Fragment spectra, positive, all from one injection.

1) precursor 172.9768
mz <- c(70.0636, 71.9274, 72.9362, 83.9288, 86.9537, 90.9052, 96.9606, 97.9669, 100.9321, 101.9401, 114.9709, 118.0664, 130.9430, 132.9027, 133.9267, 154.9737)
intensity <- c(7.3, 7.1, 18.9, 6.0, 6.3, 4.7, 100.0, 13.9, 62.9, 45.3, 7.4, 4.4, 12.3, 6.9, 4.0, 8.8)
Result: Likely inorganic or metal-containing ion. Confidence 0.80. Retention 4 s.

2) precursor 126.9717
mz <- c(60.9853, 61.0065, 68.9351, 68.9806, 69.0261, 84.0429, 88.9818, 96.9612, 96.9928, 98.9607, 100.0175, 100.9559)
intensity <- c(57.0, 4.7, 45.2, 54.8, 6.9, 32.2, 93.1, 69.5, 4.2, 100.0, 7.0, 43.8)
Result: Likely inorganic or metal-containing ion. Confidence 0.80. Retention 5 s.

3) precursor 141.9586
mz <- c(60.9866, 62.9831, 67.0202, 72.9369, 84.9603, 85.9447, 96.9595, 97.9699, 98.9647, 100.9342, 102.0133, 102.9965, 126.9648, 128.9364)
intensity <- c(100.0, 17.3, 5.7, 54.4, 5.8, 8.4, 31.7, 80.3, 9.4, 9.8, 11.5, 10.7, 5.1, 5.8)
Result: Likely inorganic or metal-containing ion. Confidence 0.80. Retention 7 s.

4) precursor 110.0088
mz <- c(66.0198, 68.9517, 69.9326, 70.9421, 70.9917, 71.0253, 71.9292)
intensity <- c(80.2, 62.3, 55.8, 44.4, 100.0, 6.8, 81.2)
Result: Likely inorganic or metal-containing ion. A better scan would help confirm this. Confidence 0.78. Retention 7 s.

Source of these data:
Species: Homo sapiens
Mass spectrometer: 6540 Q-TOF LC/MS
Material: MAIT cells (CD161+ TCR Va7.2+), intracellular extract
Time: 16 h
Treatment: unstimulated control
Title: Metabolomics Workbench ST001653 - GNPS Mucosal-Associated-Invariant-T (MAIT) cells stimulated with IL-12/IL-12, anti-CD3/CD28 or both for 16 hours
Keywords: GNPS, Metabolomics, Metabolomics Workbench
